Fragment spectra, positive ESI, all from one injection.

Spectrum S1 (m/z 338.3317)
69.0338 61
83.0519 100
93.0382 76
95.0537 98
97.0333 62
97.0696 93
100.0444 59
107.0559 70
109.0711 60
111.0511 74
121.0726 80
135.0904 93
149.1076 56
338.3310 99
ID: By mass alone: 69.0338 C4H5O+. No confident formula. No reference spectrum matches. RT 525 s.

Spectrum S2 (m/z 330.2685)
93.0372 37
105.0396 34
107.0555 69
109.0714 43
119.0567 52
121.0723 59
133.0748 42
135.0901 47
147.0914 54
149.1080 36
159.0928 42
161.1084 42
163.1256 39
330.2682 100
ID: No confident formula. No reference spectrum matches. RT 458 s.

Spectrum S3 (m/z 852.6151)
85.0679 6
99.0870 6
127.1211 4
141.1387 7
169.1732 4
184.0524 27
309.3052 4
428.3120 8 C20H47NO6P+
665.5854 6
667.6027 100 C45H79O3+
668.6074 59
669.6079 12
ID: Best ion formula, uncertain: C48H87NO9P+. Estimated probability 0.52. RT 533 s.

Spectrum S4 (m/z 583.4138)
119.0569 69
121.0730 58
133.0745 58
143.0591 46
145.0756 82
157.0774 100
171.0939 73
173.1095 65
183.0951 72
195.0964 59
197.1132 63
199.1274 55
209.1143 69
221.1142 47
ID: By mass alone: 145.0756 C9H9N2+. No confident formula. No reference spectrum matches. RT 494 s.

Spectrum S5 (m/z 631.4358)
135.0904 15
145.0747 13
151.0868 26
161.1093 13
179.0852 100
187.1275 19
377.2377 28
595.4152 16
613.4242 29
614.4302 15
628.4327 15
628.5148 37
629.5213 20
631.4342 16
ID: Losses from the precursor: H2O to 613.4242, 2 H2O to 595.4152. By mass alone: 151.0868 C8H11N2O+. No confident formula. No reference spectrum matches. RT 492 s.

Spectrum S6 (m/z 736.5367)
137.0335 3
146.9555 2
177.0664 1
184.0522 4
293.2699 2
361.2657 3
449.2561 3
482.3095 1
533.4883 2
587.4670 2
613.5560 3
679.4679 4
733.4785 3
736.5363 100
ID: Best ion formula, uncertain: C40H75NNaO9+. Another ion of the same compound would help confirm this. RT 543 s.

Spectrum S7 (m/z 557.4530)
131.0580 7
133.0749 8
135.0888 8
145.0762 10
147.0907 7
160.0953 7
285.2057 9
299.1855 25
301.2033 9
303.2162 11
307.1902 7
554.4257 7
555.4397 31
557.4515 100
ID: By mass alone: 145.0762 C9H9N2+. No confident formula. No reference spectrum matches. RT 587 s.

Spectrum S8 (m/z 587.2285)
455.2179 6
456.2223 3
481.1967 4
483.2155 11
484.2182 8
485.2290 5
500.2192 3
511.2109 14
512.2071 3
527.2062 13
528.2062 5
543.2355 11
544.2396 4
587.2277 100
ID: Losses from the precursor: C2H4O2 to 527.2062. Formula candidates: C26H39N2O11S+ 0.27. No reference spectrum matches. RT 461 s.

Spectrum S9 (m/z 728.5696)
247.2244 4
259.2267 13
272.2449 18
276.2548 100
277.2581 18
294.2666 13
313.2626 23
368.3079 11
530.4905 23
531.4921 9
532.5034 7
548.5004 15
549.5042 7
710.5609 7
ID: Best ion formula, uncertain: C41H78NO9+. A better scan would help confirm this. RT 556 s.

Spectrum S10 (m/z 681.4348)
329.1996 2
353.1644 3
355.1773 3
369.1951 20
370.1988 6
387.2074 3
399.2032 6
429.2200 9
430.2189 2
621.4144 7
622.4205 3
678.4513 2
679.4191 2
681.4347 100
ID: Formula candidates: C31H68N2NaO8P2+ 0.12. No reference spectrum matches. RT 509 s.

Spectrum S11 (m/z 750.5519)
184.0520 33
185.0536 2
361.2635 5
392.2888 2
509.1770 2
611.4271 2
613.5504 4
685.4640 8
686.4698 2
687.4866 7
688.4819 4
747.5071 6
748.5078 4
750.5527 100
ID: Best ion formula, uncertain: C41H77NNaO9+. Another ion of the same compound would help confirm this. RT 556 s.

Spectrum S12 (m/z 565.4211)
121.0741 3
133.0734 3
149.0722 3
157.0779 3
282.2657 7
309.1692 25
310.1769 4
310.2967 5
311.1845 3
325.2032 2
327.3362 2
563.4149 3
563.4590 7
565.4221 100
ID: No confident formula. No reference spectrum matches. RT 589 s.

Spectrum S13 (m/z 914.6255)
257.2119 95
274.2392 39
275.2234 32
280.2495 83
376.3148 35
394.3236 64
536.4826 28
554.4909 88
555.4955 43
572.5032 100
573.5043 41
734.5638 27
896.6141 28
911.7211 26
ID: Losses from the precursor: H2O to 896.6141. No confident formula. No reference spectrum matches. RT 524 s.

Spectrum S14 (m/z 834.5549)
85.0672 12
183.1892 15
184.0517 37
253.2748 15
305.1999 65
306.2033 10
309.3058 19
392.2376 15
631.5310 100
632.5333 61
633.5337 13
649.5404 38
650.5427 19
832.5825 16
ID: No confident formula. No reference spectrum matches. RT 506 s.

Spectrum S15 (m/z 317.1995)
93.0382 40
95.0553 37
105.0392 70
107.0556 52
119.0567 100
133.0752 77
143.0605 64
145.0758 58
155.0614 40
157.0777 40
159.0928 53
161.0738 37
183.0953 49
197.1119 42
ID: By mass alone: 145.0758 C9H9N2+, 143.0605 C9H7N2+. No confident formula. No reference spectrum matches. RT 474 s.

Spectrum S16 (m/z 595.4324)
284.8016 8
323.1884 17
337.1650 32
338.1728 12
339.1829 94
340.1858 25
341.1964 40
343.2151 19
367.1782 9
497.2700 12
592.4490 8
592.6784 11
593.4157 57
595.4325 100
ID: No confident formula. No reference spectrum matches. RT 578 s.

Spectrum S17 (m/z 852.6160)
85.0677 6
113.1028 7
155.1550 5
184.0520 25
253.2735 5
309.3033 5
428.3139 9 C20H47NO6P+
665.5891 9 C45H77O3+
666.5817 5
667.6029 100 C45H79O3+
668.6083 59 C41H83NO3P+
669.6104 13
687.4783 9
850.6761 5
ID: Best ion formula, uncertain: C48H87NO9P+. Estimated probability 0.52. RT 573 s.

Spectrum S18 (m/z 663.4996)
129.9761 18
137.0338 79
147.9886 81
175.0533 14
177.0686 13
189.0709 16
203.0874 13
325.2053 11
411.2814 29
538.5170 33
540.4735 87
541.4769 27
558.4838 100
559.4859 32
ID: No confident formula. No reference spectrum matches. RT 543 s.

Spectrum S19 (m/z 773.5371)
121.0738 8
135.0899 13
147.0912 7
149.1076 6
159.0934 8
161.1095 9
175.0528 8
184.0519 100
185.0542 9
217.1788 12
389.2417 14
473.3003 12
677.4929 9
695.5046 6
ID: By mass alone: 149.1076 C9H13N2+, 147.0912 C9H11N2+. No confident formula. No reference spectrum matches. RT 465 s.

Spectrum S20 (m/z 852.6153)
85.0684 7
169.1731 5
184.0528 23
667.6047 100 C45H79O3+
668.6092 48
669.6116 9
813.5230 5
ID: Best ion formula, uncertain: C48H87NO9P+. Estimated probability 0.52. RT 476 s.

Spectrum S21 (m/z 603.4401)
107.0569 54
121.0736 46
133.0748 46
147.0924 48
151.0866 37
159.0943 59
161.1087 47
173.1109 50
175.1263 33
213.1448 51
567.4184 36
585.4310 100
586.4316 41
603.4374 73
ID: Losses from the precursor: 2 H2O to 567.4184. By mass alone: 151.0866 C8H11N2O+. No confident formula. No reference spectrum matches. RT 488 s.

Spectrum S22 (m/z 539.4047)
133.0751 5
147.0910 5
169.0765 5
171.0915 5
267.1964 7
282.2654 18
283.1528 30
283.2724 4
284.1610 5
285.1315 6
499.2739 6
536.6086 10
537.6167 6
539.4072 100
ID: By mass alone: 171.0915 C11H11N2+, 169.0765 C11H9N2+. No confident formula. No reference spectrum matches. RT 580 s.

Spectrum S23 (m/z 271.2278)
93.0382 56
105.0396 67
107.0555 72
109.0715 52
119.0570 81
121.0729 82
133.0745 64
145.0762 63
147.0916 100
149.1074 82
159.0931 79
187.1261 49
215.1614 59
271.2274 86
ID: No confident formula. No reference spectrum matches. RT 457 s.

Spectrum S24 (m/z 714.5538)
184.0523 37 C12H8O2+•
245.2101 5 C14H29O3+
250.2375 8
262.2384 100 C14H32NO3+
263.2415 20
272.2441 6
280.2503 11
504.4737 5
516.4737 21
517.4775 9
518.4894 6
534.4857 15
535.4885 6
696.5427 7 C40H74NO8+ (H2O lost)
ID: Probably HexCer 34:2;O3, C40H75NO9, as [M+H]+. Estimated probability 0.76. RT 541 s.

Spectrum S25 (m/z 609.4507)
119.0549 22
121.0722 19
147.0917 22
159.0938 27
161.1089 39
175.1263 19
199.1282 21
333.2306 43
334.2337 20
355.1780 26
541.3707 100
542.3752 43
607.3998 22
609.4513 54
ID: By mass alone: 147.0917 C9H11N2+. No confident formula. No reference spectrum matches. RT 479 s.

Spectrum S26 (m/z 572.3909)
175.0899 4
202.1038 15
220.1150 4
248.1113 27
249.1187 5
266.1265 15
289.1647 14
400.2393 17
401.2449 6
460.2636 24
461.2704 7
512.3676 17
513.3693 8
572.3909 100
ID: Losses from the precursor: C2H4O2 to 512.3676. No confident formula. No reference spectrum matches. RT 533 s.

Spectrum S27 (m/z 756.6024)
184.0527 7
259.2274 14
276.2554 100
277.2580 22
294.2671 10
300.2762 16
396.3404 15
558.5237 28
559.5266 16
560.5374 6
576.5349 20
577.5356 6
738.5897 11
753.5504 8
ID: Best ion formula, uncertain: C43H82NO9+. A better scan would help confirm this. RT 594 s.

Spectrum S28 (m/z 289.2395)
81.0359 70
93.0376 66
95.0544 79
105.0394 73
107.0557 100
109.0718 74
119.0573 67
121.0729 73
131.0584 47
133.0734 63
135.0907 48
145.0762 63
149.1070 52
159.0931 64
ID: By mass alone: 149.1070 C9H13N2+, 145.0762 C9H9N2+. No confident formula. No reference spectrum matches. RT 455 s.

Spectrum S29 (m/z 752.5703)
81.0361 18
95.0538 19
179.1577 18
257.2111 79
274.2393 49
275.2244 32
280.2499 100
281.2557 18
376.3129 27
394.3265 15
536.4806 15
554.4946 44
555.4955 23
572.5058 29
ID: Losses from the precursor: C6H12O6 to 572.5058. No confident formula. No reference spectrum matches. RT 562 s.

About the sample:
Sample origin: Sarcophyton glaucum
Mass spectrometer: maXis
Extract: dichloromethane-methanol (1:1)
Genotype: clade F
Latitude and longitude as deposited: 7.54 N, 134.47 E
Method: C18 reverse phase, ESI positive, maXis
Material: soft coral tissue, dried
Study: Sarcophyton coral samples from Palau
